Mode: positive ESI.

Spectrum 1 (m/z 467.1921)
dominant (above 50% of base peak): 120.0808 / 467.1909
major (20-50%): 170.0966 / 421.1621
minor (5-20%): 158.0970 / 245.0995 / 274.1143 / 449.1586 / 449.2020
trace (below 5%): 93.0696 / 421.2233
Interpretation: Small ions: 170.0966 C12H12N+, 158.0970 C11H12N+, 120.0808 C8H10N+, 93.0696 C7H9+. No formula scored well. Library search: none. RT = 14.0 min

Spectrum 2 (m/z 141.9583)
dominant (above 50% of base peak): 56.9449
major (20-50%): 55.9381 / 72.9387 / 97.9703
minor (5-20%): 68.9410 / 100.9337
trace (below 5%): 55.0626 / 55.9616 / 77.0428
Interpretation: Likely inorganic or metal-containing ion. RT = 14.1 min

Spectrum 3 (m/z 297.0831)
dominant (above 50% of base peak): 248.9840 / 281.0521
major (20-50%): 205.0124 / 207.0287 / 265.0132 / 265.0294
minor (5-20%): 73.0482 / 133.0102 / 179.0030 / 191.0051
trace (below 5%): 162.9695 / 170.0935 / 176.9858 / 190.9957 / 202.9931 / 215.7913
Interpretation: Likely siloxane background ion. RT = 14.1 min

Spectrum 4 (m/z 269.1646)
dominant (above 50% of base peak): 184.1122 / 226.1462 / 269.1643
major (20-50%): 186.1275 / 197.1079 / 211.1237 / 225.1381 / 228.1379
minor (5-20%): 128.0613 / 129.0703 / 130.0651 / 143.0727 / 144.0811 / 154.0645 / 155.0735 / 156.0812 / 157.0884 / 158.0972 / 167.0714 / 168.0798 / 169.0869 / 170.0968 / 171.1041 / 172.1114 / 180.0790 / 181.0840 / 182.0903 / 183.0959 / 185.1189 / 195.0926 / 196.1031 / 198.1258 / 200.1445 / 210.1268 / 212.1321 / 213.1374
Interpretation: Likely formula C17H20N2O ([M+H]+, ion C17H21N2O+). RT = 14.1 min.
Peak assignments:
129.0703: C10H9+
130.0651: C9H8N+
143.0727: C10H9N+•
144.0811: C10H10N+
154.0645: C11H8N+
156.0812: C11H10N+
158.0972: C11H12N+
170.0968: C12H12N+ loss of C5H9NO
172.1114: C12H14N+ loss of C5H7NO
184.1122: C13H14N+ loss of C4H7NO
186.1275: C13H16N+ loss of C4H5NO
195.0926: C13H11N2+ loss of C4H10O
197.1079: C13H13N2+ loss of C4H8O
200.1445: C14H18N+ loss of C3H3NO
210.1268: C15H16N+ loss of C2H5NO
211.1237: C14H15N2+ loss of C3H6O
213.1374: C14H17N2+ loss of C3H4O
225.1381: C15H17N2+ loss of C2H4O
226.1462: C15H18N2+•
228.1379: C15H18NO+ loss of C2H3N
269.1643: C17H21N2O+ precursor

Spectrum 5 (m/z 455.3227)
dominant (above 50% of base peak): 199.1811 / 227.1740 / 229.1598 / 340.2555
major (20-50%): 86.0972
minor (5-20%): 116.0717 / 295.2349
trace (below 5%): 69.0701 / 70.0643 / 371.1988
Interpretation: Likely formula C23H42N4O5 ([M+H]+, ion C23H43N4O5+). Likely class: Polypeptides. RT = 14.2 min.
Peak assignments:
86.0972: C5H12N+
116.0717: C5H10NO2+
199.1811: C11H23N2O+
229.1598: C16H21O+
295.2349: C12H31N4O4+

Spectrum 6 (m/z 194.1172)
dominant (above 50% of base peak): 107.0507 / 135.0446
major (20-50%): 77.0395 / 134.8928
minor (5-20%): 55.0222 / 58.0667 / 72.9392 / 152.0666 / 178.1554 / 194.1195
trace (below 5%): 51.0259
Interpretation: Best ion formula, uncertain: C11H16NO2+. This spectrum alone may not be enough to confirm it. Much of the strong signal is not assigned to this ion. RT = 14.2 min

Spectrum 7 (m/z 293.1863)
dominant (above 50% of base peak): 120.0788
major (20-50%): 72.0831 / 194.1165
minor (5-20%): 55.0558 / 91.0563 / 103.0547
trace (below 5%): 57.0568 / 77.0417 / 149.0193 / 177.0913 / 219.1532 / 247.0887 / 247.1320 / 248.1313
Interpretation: Likely CCOC(=O)C(Cc1ccccc1)NC(=O)C(N)C(C)C or a close isomer (C16H24N2O3, [M+H]+). Likely class: Carboxylic acids and derivatives. RT = 14.4 min.
Possible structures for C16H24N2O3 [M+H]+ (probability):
CCOC(=O)C(Cc1ccccc1)NC(=O)C(N)C(C)C, p=0.74
other, p=0.26
Peak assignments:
103.0547: C8H7+
194.1165: C11H16NO2+ loss of C5H9NO

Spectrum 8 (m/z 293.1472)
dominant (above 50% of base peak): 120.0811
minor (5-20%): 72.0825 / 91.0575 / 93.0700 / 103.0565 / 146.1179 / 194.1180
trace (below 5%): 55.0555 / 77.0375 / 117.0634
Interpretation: Likely formula C13H22N2O4 ([M+Na]+, ion C13H22N2NaO4+). Likely class: Carboxylic acids and derivatives. Another ion of the same compound would help confirm this. RT = 14.4 min.
Peak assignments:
93.0700: C7H9+
120.0811: C8H10N+
146.1179: C7H16NO2+
194.1180: C11H16NO2+ loss of C2H6NNaO2

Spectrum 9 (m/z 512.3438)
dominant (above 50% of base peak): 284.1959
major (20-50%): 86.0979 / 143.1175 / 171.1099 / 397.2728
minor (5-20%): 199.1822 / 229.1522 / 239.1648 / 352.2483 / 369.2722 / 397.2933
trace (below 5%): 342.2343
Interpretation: Likely formula C25H45N5O6 ([M+H]+, ion C25H46N5O6+). RT = 14.4 min.
Peak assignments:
143.1175: C7H15N2O+
199.1822: C11H23N2O+
239.1648: C14H23O3+
284.1959: C14H26N3O3+
352.2483: C20H34NO4+
369.2722: C15H37N4O6+

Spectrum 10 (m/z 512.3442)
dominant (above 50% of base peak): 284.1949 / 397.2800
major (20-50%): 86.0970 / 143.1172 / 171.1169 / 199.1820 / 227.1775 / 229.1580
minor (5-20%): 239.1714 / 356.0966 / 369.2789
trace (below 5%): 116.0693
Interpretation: Best ion formula, uncertain: C25H46N5O6+. A better scan would help confirm this. RT = 14.4 min.
Peak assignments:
86.0970: C5H12N+
171.1169: C13H15+
199.1820: C11H23N2O+
229.1580: C16H21O+
239.1714: C8H23N4O4+
284.1949: C9H26N5O5+
369.2789: C23H35N3O+•
397.2800: C20H37N4O4+

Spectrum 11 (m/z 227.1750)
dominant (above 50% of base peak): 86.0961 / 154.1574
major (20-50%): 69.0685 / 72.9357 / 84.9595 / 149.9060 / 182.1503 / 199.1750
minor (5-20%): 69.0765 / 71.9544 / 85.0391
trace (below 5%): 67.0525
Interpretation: Likely formula C12H22N2O2 ([M+H]+, ion C12H23N2O2+). Much of the strong signal is not assigned to this ion. RT = 14.4 min

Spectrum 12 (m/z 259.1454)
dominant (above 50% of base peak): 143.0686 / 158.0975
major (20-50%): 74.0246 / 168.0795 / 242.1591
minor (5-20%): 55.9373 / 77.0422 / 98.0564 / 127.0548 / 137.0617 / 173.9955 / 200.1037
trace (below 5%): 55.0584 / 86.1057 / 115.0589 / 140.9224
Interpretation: Small ions: 158.0975 C11H12N+, 127.0548 C10H7+, 74.0246 C2H4NO2+. No formula scored well. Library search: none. RT = 14.5 min

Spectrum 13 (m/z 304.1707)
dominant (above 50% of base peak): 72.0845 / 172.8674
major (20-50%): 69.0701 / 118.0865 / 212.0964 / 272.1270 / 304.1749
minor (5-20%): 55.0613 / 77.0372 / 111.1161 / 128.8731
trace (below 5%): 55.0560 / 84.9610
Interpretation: Small ions: 118.0865 C5H12NO2+, 111.1161 C8H15+, 69.0701 C5H9+. No formula scored well. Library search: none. RT = 14.6 min

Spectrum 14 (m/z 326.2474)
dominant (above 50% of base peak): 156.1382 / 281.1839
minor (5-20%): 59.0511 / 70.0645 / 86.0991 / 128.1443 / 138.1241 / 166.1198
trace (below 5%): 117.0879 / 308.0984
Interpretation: Small ions: 128.1443 C8H18N+, 70.0645 C4H8N+. No formula scored well. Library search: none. RT = 14.6 min

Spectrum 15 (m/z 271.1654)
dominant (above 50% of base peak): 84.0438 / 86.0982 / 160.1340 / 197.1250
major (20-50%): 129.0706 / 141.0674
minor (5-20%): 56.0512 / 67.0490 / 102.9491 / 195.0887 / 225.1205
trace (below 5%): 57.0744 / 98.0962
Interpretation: Small ions: 160.1340 C8H18NO2+. No formula scored well. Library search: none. RT = 14.6 min

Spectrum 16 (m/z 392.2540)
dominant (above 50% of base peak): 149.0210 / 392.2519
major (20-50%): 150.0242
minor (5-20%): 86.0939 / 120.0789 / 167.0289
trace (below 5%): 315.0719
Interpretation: Composition C21H34N3O4+; not identified further. A better scan would help confirm this. RT = 14.7 min

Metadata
Source given for the study: vinegar
Mass spectrometer: Agilent 5977B,  TripleTOF5600
Material: commercial vinegar
Data set: Comprehensive Metabolomic Comparison of Five Cereal Vinegars Using Non-Targeted and Chemical Isotope Labeling LC-MS Analysis
